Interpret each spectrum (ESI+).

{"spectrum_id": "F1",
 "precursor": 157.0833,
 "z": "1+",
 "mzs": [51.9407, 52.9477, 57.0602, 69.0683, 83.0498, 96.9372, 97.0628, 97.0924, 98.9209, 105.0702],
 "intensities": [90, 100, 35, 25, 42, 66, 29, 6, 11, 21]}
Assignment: Losses from the precursor: C2H4O2 to 97.0628. No confident formula. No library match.

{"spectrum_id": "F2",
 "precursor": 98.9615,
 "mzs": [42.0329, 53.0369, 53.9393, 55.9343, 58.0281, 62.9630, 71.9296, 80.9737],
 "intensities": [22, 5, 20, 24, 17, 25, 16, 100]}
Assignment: Likely inorganic or metal-containing ion.

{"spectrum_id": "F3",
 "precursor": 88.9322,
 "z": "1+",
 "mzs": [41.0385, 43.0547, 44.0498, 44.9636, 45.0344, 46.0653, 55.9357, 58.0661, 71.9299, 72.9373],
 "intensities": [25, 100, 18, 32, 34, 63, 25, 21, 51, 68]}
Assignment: Likely iron adduct ion: FeHO2+.

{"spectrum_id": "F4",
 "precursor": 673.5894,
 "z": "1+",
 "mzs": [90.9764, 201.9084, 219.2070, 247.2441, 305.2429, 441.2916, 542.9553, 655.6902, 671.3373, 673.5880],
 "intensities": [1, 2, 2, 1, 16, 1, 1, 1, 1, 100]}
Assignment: Best ion formula, uncertain: C45H78NaO2+.

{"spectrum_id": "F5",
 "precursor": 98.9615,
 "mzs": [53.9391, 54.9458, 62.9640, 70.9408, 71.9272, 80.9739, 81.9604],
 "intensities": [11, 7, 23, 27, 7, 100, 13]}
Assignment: Likely inorganic or metal-containing ion.

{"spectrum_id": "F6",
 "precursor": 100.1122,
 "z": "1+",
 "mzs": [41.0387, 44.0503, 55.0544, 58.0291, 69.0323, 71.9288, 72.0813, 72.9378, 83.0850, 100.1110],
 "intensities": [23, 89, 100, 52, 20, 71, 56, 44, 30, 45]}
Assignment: Best ion formula, uncertain: C6H14N+. The call may need more than this one scan.
Annotated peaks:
- 41.0387 C3H5+ loss of C3H9N
- 44.0503 C2H6N+ loss of C4H8
- 55.0544 C4H7+ loss of C2H7N
- 72.0813 C4H10N+ loss of C2H4
- 83.0850 C6H11+ loss of NH3
- 100.1110 precursor
Chance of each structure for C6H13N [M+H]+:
- CC1CCCCN1, p=0.09
- Cyclohexylamine, NC1CCCCC1, p=0.05
- other, p=0.86

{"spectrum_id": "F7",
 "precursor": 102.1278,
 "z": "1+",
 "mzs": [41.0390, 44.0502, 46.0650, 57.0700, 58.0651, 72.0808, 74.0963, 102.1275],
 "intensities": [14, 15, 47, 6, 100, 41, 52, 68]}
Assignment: Likely Triethylamine, CCN(CC)CC (C6H15N, [M+H]+). Likely class: Organonitrogen compounds.
Annotated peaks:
- 41.0390 C3H5+ loss of C3H11N
- 44.0502 C2H6N+ loss of C4H10
- 46.0650 C2H8N+ loss of C4H8
- 57.0700 C4H9+ loss of C2H7N
- 58.0651 C3H8N+ loss of C3H8
- 72.0808 C4H10N+ loss of C2H6
- 74.0963 C4H12N+ loss of C2H4
- 102.1275 precursor
Chance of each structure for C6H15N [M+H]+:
- Triethylamine, CCN(CC)CC, p=0.80
- other, p=0.20

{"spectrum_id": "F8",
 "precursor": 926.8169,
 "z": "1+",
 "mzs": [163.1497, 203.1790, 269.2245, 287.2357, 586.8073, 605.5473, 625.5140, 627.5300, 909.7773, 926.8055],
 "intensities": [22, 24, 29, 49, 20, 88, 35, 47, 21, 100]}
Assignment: Best ion formula, uncertain: C59H108NO6+. The call may need more than this one scan.

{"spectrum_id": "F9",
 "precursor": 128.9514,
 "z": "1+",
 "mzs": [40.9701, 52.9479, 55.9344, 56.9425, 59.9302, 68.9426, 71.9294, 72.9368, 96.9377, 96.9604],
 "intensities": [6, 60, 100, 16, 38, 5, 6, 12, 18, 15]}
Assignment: Likely inorganic or metal-containing ion.

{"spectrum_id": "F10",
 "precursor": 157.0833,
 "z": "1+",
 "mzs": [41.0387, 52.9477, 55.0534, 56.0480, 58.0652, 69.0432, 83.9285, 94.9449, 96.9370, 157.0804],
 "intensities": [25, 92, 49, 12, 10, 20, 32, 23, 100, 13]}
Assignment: Likely inorganic or metal-containing ion.

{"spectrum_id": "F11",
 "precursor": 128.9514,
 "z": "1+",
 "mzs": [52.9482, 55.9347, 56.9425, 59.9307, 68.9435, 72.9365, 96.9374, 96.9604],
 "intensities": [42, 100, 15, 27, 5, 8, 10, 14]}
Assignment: Likely inorganic or metal-containing ion.

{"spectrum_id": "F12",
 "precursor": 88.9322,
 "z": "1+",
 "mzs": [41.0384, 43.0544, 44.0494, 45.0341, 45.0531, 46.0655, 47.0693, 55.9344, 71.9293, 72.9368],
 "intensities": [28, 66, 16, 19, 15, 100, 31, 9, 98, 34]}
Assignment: Likely iron adduct ion: FeHO2+.

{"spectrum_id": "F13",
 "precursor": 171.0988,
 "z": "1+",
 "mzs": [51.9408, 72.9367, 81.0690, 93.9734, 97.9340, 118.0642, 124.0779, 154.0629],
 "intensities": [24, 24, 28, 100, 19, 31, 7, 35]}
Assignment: By mass alone: 81.0690 C6H9+. No confident formula. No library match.

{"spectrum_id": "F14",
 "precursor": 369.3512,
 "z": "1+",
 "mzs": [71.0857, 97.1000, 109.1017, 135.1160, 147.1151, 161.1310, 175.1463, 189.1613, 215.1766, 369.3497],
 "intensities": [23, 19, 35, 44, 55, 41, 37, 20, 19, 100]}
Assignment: By mass alone: 135.1160 C10H15+, 71.0857 C5H11+. No confident formula. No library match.

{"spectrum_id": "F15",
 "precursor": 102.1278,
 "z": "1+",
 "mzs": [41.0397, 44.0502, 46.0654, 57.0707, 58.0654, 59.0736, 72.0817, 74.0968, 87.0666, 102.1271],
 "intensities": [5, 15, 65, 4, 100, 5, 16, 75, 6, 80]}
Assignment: Likely Triethylamine, CCN(CC)CC (C6H15N, [M+H]+). Likely class: Organonitrogen compounds.
Annotated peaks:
- 44.0502 C2H6N+ loss of C4H10
- 46.0654 C2H8N+ loss of C4H8
- 57.0707 C4H9+ loss of C2H7N
- 58.0654 C3H8N+ loss of C3H8
- 74.0968 C4H12N+ loss of C2H4
- 102.1271 precursor
Chance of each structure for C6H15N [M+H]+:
- Triethylamine, CCN(CC)CC, p=0.80
- other, p=0.20

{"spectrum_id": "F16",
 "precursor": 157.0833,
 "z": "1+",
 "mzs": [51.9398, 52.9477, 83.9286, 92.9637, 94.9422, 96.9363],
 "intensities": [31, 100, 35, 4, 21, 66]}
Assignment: Likely inorganic or metal-containing ion.

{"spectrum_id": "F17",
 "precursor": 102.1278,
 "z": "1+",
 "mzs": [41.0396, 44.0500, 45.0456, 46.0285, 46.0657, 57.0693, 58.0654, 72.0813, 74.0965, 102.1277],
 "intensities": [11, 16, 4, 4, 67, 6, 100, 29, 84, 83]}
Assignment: Likely Triethylamine, CCN(CC)CC (C6H15N, [M+H]+). Likely class: Organonitrogen compounds.
Annotated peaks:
- 44.0500 C2H6N+ loss of C4H10
- 46.0657 C2H8N+ loss of C4H8
- 57.0693 C4H9+ loss of C2H7N
- 58.0654 C3H8N+ loss of C3H8
- 72.0813 C4H10N+ loss of C2H6
- 74.0965 C4H12N+ loss of C2H4
- 102.1277 precursor
Chance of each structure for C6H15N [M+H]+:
- Triethylamine, CCN(CC)CC, p=0.80
- other, p=0.20

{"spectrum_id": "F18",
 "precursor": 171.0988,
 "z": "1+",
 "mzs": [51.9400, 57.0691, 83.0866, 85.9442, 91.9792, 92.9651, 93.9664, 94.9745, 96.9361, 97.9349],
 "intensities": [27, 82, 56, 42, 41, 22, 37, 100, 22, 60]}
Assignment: By mass alone: 57.0691 C4H9+. No confident formula. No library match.

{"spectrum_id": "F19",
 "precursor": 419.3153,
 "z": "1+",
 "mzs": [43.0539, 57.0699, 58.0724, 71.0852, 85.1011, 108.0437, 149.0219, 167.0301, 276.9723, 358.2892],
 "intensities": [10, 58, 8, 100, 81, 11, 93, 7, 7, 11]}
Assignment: Best ion formula, uncertain: C26H43O4+. The call may need more than this one scan.
Annotated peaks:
- 43.0539 C3H7+
- 57.0699 C4H9+
- 71.0852 C5H11+
- 85.1011 C6H13+

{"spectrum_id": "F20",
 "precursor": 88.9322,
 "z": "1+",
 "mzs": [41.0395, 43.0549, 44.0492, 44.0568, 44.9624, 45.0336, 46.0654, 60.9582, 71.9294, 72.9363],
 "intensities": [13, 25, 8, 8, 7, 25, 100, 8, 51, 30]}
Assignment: Likely iron adduct ion: FeHO2+.

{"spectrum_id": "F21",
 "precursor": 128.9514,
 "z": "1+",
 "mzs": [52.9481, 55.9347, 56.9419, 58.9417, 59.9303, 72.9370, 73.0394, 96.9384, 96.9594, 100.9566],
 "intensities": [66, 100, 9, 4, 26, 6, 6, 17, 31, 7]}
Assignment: Likely inorganic or metal-containing ion.

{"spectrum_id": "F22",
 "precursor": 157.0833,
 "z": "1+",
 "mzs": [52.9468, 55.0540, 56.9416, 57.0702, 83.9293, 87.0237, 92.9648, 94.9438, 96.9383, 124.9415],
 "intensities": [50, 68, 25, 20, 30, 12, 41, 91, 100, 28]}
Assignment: By mass alone: 57.0702 C4H9+. No confident formula. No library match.

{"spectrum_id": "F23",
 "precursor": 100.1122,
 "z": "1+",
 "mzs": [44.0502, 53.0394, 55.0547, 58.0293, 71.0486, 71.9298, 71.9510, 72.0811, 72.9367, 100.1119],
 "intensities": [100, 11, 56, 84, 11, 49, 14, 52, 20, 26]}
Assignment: Best ion formula, uncertain: C6H14N+. The call may need more than this one scan.
Annotated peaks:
- 44.0502 C2H6N+ loss of C4H8
- 53.0394 C4H5+ loss of C2H9N
- 55.0547 C4H7+ loss of C2H7N
- 72.0811 C4H10N+ loss of C2H4
- 100.1119 precursor
Chance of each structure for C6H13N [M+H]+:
- CC1CCCCN1, p=0.09
- Cyclohexylamine, NC1CCCCC1, p=0.05
- other, p=0.86

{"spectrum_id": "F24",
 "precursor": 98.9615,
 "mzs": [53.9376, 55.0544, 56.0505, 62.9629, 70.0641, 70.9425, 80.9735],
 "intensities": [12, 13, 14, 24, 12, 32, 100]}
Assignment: Likely inorganic or metal-containing ion.

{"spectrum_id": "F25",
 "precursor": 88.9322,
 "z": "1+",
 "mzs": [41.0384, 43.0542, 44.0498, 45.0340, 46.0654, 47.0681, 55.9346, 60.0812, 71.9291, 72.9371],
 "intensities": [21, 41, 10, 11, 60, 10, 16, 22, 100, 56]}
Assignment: Likely iron adduct ion: FeHO2+.

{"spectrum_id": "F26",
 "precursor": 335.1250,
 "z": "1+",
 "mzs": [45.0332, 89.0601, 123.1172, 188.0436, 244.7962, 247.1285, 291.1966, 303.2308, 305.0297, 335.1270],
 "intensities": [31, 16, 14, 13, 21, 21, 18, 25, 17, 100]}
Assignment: By mass alone: 123.1172 C9H15+, 89.0601 C4H9O2+, 45.0332 C2H5O+. Possible markers: 89.0601 (polyethylene glycol unit). No confident formula. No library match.

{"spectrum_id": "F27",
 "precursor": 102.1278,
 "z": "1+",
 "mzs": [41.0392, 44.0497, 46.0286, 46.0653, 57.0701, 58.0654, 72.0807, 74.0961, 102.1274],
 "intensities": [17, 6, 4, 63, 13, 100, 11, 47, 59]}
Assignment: Likely Triethylamine, CCN(CC)CC (C6H15N, [M+H]+). Likely class: Organonitrogen compounds.
Annotated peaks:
- 41.0392 C3H5+ loss of C3H11N
- 44.0497 C2H6N+ loss of C4H10
- 46.0653 C2H8N+ loss of C4H8
- 57.0701 C4H9+ loss of C2H7N
- 58.0654 C3H8N+ loss of C3H8
- 72.0807 C4H10N+ loss of C2H6
- 74.0961 C4H12N+ loss of C2H4
- 102.1274 precursor
Chance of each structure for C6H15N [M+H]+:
- Triethylamine, CCN(CC)CC, p=0.80
- other, p=0.20

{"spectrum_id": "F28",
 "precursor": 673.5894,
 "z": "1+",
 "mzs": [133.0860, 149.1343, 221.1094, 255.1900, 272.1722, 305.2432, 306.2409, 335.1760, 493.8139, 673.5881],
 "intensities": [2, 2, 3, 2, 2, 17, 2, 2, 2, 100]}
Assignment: A weak lead: CE 18:1, C45H78O2, [M+Na]+.
Annotated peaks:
- 305.2432 C18H34NaO2+
- 673.5881 precursor

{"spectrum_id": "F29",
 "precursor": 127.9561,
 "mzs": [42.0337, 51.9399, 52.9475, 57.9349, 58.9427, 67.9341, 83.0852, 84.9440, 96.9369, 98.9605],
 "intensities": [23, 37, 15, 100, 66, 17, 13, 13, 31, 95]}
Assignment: Likely inorganic or metal-containing ion.

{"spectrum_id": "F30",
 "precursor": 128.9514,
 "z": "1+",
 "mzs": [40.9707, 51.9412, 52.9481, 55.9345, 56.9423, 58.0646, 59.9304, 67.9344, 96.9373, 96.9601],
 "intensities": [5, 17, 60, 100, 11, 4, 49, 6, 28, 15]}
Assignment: Likely inorganic or metal-containing ion.

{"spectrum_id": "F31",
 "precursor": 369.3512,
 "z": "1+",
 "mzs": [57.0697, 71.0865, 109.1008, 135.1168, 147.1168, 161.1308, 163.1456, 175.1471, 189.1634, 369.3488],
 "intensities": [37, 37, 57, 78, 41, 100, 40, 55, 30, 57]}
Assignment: [M+H-H2O]+ of C27H46O; best candidate, uncertain: Cholesterol, CC(C)CCCC(C)C1CCC2C3CC=C4CC(O)CCC4(C)C3CCC12C. Likely class: Steroids and steroid derivatives.
Annotated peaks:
- 57.0697 C4H9+
- 109.1008 C8H13+
- 135.1168 C10H15+
- 147.1168 C11H15+
- 175.1471 C13H19+
- 189.1634 C14H21+
- 369.3488 precursor
Chance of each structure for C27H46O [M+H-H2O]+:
- Cholesterol, CC(C)CCCC(C)C1CCC2C3CC=C4CC(O)CCC4(C)C3CCC12C, p=0.58
- other, p=0.42

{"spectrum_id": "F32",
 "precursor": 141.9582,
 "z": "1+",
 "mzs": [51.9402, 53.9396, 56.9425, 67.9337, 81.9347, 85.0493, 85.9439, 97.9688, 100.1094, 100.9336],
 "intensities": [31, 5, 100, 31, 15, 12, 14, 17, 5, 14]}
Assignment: Likely inorganic or metal-containing ion.

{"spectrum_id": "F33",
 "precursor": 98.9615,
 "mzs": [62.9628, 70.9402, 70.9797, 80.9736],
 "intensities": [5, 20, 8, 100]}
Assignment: Likely inorganic or metal-containing ion.

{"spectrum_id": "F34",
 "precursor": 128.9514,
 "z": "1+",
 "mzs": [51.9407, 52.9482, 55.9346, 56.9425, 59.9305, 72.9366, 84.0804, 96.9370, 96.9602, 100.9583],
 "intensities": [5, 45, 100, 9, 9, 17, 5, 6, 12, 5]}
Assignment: Likely inorganic or metal-containing ion.

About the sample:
Organism or sample type: Homo sapiens
Instrument: 6545 Q-TOF LC/MS
Study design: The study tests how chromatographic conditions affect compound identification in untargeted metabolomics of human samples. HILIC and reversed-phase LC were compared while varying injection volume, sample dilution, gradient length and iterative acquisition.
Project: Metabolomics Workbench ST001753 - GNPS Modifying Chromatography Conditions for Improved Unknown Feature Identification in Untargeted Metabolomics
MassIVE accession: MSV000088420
